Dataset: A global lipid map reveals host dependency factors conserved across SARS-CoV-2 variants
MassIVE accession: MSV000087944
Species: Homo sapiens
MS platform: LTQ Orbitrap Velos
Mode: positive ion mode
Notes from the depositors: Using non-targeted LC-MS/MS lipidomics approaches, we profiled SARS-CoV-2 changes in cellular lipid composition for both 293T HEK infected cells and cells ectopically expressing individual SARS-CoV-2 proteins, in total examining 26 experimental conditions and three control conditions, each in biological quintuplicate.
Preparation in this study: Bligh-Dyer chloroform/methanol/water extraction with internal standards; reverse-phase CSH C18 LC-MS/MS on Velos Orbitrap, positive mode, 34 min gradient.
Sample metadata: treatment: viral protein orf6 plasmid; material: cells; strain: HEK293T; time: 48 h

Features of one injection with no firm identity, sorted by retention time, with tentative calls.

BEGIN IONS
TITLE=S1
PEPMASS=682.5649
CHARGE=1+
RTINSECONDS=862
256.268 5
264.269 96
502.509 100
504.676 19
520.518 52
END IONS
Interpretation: Composition C40H76NO7+; not identified further. This scan alone may not settle the call.

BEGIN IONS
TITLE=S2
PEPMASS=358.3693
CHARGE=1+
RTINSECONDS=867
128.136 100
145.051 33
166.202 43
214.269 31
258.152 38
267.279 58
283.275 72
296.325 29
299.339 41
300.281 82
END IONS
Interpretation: Tentative composition C22H48NO2+.

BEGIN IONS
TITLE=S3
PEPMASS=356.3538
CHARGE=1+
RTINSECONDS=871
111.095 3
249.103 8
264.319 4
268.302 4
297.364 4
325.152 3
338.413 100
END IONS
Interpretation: Composition C22H46NO2+; not identified further. Some main peaks are unassigned, so the spectrum may be mixed.

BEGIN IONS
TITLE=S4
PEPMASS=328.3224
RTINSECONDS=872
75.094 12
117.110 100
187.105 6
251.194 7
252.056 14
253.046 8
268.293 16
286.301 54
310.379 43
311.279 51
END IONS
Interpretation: Composition C20H42NO2+; not identified further. Some main peaks are unassigned, so the spectrum may be mixed.

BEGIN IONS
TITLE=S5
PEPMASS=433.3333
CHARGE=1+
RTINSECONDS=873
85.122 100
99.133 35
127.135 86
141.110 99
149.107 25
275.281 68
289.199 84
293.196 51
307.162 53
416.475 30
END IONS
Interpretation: Tentative composition C27H45O4+. This scan alone may not settle the call. Some main peaks are unassigned, so the spectrum may be mixed.

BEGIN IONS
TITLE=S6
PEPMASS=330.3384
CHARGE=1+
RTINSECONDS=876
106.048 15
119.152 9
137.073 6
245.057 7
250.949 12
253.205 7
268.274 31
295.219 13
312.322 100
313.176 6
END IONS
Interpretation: Tentative composition C20H44NO2+. This scan alone may not settle the call. Some main peaks are unassigned, so the spectrum may be mixed.

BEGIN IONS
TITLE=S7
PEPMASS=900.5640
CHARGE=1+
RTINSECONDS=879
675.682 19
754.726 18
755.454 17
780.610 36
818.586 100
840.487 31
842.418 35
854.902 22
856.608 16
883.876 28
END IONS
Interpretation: Tentative composition C47H83NO13P+. This scan alone may not settle the call. Some main peaks are unassigned, so the spectrum may be mixed.

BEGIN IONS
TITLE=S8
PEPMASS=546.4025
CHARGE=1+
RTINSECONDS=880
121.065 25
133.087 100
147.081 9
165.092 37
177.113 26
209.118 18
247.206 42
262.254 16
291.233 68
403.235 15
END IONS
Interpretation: [M+NH4]+ of C29H52O8; a weak lead is CCCCCCCCCc1ccc(OCCOCCOCCOCCOCCOCCOCCO)cc1 or something close to it. Confidence 0.51.
Structure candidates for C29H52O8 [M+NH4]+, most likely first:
CCCCCCCCCc1ccc(OCCOCCOCCOCCOCCOCCOCCO)cc1: 21%
CCCCCCC(C)(C)c1ccc(OCCOCCOCCOCCOCCOCCOCCO)cc1: 17%
not listed: 62%
Fragment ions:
403.235 = C20H35O8+ loss of C9H21N
291.233 = C19H31O2+
262.254 = C18H32N+
247.206 = C17H27O+
209.118 = C12H17O3+
165.092 = C10H13O2+
147.081 = C10H11O+
121.065 = C8H9O+

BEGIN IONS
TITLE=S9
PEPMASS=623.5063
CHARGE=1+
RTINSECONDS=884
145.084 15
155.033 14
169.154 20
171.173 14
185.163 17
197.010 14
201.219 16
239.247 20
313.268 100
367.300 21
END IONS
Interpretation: Composition C41H67O4+; not identified further. This scan alone may not settle the call. Some main peaks are unassigned, so the spectrum may be mixed.

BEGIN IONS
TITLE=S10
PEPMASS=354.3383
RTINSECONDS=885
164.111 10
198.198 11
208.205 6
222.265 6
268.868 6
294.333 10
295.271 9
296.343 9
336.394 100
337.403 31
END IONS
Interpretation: Tentative composition C22H44NO2+. This scan alone may not settle the call. Some main peaks are unassigned, so the spectrum may be mixed.

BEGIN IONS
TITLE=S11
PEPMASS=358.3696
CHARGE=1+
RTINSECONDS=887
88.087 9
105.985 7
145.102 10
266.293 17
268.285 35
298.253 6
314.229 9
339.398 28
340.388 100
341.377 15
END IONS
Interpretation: Tentative composition C22H48NO2+. Some main peaks are unassigned, so the spectrum may be mixed.

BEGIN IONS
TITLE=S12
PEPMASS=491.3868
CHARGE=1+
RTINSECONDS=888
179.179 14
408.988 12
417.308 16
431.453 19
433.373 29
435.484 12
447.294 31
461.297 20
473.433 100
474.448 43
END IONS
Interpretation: Tentative composition C29H51N2O4+. This scan alone may not settle the call. Some main peaks are unassigned, so the spectrum may be mixed.

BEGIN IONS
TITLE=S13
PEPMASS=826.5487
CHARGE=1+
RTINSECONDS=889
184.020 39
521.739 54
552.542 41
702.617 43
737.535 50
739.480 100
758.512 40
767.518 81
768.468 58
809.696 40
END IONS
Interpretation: Tentative composition C41H81NO13P+. This ion alone may not settle the call.

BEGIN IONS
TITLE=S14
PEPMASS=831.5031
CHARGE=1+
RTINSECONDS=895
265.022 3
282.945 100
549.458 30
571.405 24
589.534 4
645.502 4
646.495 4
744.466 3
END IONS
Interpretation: Tentative composition C41H77NaO13P+. This scan alone may not settle the call.

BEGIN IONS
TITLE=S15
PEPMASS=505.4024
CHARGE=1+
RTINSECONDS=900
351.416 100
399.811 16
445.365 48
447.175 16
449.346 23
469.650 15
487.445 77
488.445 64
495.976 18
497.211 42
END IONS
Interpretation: Tentative composition C30H53N2O4+. This scan alone may not settle the call. Some main peaks are unassigned, so the spectrum may be mixed.

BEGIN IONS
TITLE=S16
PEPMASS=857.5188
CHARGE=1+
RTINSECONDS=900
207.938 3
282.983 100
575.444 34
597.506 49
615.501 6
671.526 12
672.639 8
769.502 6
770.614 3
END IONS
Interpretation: C43H79NaO13P+; most likely C43H79O13P as [M+Na]+. No structure assigned. This scan alone may not settle the call. Confidence 0.71.
Fragment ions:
769.502 = C40H75NaO10P+ loss of C3H4O3
615.501 = C39H67O5+
575.444 = C30H65NaO6P+
282.983 = C5H9NaO10P+

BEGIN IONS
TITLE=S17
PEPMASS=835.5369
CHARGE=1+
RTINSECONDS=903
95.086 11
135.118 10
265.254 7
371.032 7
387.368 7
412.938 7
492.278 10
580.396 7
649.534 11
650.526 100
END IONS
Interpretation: Tentative composition C48H76NaO10+. Confidence 0.55.
Fragment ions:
650.526 = C41H71NaO4+•
649.534 = C45H70NaO+ loss of C3H6O9
265.254 = C18H33O+
95.086 = C7H11+

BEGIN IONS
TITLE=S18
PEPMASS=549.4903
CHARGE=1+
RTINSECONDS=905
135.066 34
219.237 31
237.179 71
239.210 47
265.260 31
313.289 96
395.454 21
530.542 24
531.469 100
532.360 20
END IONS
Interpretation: Tentative composition C35H65O4+. This scan alone may not settle the call. Some main peaks are unassigned, so the spectrum may be mixed.

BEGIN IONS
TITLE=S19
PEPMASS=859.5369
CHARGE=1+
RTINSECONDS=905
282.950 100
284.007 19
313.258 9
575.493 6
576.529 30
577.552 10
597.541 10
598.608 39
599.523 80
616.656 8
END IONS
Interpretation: Tentative composition C50H76NaO10+. This scan alone may not settle the call. Some main peaks are unassigned, so the spectrum may be mixed.

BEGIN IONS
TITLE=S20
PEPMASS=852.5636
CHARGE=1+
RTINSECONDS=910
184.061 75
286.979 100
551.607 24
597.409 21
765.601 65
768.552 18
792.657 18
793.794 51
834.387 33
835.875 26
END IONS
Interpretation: Tentative composition C43H83NO13P+. This ion alone may not settle the call.

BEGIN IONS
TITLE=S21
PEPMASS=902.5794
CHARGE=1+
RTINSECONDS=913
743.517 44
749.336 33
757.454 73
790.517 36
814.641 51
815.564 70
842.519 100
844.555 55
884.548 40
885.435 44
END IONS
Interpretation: Tentative composition C47H85NO13P+. This scan alone may not settle the call.

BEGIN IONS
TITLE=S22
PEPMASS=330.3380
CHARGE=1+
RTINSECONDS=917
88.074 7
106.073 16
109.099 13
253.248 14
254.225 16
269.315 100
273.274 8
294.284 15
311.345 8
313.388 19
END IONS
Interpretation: Tentative composition C20H44NO2+. Some main peaks are unassigned, so the spectrum may be mixed.

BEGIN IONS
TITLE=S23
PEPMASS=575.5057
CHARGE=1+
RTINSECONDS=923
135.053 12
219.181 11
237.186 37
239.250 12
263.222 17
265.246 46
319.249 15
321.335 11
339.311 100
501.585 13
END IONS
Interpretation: Tentative composition C37H67O4+. This scan alone may not settle the call. Some main peaks are unassigned, so the spectrum may be mixed.

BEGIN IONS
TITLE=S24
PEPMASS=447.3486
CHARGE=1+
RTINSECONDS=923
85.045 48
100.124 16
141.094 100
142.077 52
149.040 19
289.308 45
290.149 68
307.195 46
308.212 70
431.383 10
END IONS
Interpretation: Tentative composition C28H47O4+. This scan alone may not settle the call. Some main peaks are unassigned, so the spectrum may be mixed.

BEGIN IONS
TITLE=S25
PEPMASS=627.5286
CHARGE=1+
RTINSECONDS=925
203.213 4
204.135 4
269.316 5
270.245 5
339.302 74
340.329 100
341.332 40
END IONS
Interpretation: Tentative composition C41H69O4+. What was isolated is the M+2 isotope of that ion.

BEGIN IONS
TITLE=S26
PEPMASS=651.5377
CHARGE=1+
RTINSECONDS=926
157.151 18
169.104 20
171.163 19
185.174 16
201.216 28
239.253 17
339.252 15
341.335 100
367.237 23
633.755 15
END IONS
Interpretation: Composition C43H71O4+; not identified further. This scan alone may not settle the call. Some main peaks are unassigned, so the spectrum may be mixed.

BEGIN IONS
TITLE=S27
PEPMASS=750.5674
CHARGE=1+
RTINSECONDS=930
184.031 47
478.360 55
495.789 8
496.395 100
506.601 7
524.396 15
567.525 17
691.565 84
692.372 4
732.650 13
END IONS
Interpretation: Tentative composition C40H81NO9P+. This scan alone may not settle the call.

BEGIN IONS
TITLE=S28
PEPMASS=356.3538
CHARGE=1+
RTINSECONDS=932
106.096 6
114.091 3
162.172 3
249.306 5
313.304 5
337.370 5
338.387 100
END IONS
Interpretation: Tentative composition C22H46NO2+. Some main peaks are unassigned, so the spectrum may be mixed.

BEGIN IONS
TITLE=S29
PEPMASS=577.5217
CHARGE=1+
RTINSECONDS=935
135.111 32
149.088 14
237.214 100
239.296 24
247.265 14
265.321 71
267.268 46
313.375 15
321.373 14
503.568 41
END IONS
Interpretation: Tentative composition C37H69O4+. Some main peaks are unassigned, so the spectrum may be mixed.

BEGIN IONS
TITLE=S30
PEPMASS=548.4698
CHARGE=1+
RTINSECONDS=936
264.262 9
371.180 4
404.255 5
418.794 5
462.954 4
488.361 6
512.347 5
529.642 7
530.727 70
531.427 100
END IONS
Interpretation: Tentative composition C34H62NO4+. This scan alone may not settle the call.

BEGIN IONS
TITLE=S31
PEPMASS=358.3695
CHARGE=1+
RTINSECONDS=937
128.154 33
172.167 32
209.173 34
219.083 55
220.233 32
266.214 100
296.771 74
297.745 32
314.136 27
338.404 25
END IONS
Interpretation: Tentative composition C22H48NO2+. Some main peaks are unassigned, so the spectrum may be mixed.

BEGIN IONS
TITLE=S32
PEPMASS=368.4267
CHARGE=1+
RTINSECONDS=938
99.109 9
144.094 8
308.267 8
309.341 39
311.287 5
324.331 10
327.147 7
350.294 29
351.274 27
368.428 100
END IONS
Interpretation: Tentative composition C25H54N+.

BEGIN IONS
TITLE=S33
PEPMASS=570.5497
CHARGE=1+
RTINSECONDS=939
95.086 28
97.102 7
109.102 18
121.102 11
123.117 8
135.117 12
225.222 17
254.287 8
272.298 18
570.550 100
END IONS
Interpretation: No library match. No confident formula. Small ions: 135.117 C10H15+, 123.117 C9H15+, 121.102 C9H13+, 109.102 C8H13+, 97.102 C7H13+, 95.086 C7H11+.

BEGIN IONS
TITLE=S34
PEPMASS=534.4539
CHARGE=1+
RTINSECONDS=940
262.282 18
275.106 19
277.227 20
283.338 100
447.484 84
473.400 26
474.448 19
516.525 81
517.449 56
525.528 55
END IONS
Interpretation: Tentative composition C33H60NO4+.
